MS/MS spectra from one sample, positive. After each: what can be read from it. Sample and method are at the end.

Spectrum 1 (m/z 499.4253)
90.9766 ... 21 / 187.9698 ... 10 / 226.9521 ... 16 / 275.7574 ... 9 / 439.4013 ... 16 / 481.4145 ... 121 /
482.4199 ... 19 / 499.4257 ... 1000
Best ion formula, uncertain: C32H55N2O2+. RT = 9.0 min.
Fragment ions: 481.4145 = C32H53N2O+ loss of H2O; 499.4257 = C32H55N2O2+ precursor

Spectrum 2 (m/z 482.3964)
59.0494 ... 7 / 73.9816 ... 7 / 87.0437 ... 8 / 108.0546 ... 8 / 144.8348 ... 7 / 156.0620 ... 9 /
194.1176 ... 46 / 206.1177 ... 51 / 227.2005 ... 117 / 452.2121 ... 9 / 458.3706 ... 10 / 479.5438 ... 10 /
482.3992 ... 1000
By mass alone: 87.0437 C4H7O2+, 59.0494 C3H7O+. Tentative formulas, best first: C32H52NO2+, score 0.30. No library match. RT = 8.5 min

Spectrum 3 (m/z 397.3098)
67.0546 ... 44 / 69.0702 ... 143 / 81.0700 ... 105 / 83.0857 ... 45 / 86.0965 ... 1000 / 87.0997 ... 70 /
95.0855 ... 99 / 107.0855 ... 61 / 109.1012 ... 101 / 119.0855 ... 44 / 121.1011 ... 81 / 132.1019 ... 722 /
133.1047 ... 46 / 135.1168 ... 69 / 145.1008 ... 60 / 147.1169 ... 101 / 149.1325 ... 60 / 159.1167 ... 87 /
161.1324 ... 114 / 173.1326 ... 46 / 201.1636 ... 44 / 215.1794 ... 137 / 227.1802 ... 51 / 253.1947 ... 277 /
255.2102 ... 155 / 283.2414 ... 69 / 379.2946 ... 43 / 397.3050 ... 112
By mass alone: 161.1324 C12H17+, 159.1167 C12H15+, 149.1325 C11H17+, 147.1169 C11H15+, 145.1008 C11H13+, 135.1168 C10H15+, 132.1019 C6H14NO2+, 121.1011 C9H13+, 109.1012 C8H13+, 107.0855 C8H11+, 95.0855 C7H11+, 86.0965 C5H12N+, 81.0700 C6H9+, 69.0702 C5H9+. Commonly read as 86.0965 (leucine or isoleucine immonium), though other structures fit. No confident formula. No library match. RT = 8.1 min

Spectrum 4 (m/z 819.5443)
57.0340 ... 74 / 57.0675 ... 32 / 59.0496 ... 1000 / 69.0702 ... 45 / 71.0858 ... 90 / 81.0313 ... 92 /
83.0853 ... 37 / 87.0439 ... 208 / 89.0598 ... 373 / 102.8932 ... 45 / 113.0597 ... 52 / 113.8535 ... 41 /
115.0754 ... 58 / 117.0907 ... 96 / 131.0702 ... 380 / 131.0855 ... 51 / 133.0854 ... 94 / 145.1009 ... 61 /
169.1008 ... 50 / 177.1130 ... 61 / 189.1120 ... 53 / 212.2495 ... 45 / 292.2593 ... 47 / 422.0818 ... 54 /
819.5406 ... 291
By mass alone: 169.1008 C13H13+, 145.1009 C11H13+, 131.0855 C10H11+, 131.0702 C6H11O3+, 117.0907 C6H13O2+, 115.0754 C6H11O2+, 113.0597 C6H9O2+, 89.0598 C4H9O2+, 87.0439 C4H7O2+, 71.0858 C5H11+, 59.0496 C3H7O+, 57.0340 C3H5O+. Commonly read as 89.0598 (polyethylene glycol unit), though other structures fit. No confident formula. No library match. RT = 8.7 min

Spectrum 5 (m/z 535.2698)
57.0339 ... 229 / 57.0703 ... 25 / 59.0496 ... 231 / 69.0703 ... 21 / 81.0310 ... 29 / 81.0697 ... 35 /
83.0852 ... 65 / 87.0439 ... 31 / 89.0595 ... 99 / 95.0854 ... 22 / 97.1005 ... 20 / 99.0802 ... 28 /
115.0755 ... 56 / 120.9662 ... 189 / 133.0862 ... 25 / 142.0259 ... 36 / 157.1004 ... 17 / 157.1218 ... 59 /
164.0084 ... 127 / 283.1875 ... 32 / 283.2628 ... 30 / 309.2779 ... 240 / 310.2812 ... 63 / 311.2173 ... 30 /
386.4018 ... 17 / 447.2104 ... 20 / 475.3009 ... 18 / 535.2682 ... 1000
By mass alone: 157.1004 C12H13+, 115.0755 C6H11O2+, 99.0802 C6H11O+, 97.1005 C7H13+, 95.0854 C7H11+, 89.0595 C4H9O2+, 87.0439 C4H7O2+, 83.0852 C6H11+, 81.0697 C6H9+, 69.0703 C5H9+, 59.0496 C3H7O+, 57.0703 C4H9+, 57.0339 C3H5O+. Commonly read as 89.0595 (polyethylene glycol unit), though other structures fit. No confident formula. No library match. RT = 8.1 min

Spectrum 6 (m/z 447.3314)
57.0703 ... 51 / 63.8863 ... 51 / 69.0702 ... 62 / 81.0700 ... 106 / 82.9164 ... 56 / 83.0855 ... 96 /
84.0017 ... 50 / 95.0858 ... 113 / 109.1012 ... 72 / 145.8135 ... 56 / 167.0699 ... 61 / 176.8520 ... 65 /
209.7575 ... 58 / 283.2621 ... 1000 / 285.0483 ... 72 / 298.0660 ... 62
Best ion formula, uncertain: C24H47O7+. Another ion of the same compound would help confirm this. RT = 7.9 min.
Fragment ions: 57.0703 = C4H9+; 69.0702 = C5H9+; 81.0700 = C6H9+; 83.0855 = C6H11+; 95.0858 = C7H11+; 109.1012 = C8H13+; 167.0699 = C9H11O3+; 283.2621 = C18H35O2+

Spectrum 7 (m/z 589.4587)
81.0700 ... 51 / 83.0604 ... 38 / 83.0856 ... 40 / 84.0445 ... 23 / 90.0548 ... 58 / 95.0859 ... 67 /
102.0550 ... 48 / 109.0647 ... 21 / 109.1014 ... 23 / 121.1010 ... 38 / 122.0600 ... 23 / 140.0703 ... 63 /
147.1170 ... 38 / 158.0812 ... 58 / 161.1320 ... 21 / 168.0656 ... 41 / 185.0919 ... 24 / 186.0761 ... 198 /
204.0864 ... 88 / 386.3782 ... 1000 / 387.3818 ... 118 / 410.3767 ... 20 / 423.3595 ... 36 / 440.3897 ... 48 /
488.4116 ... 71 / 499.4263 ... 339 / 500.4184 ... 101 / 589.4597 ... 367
Best ion formula, uncertain: C35H61N2O5+. RT = 8.6 min.
Fragment ions: 81.0700 = C6H9+; 83.0856 = C6H11+; 90.0548 = C3H8NO2+; 95.0859 = C7H11+; 102.0550 = C4H8NO2+; 140.0703 = C7H10NO2+; 158.0812 = C7H12NO3+; 168.0656 = C8H10NO3+; 186.0761 = C8H12NO4+; 204.0864 = C8H14NO5+; 386.3782 = C27H48N+; 440.3897 = C30H50NO+; 499.4263 = C32H55N2O2+ loss of C3H6O3; 589.4597 = C35H61N2O5+ precursor

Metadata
Source: Homo sapiens
Instrument: Q Exactive
Study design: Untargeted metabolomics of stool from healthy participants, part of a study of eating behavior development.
Method: C18 RP-UHPLC, Q Exactive, positive mode
Material: stool
Clinical group: healthy
Extract: ethanol-water (9:1)
Project: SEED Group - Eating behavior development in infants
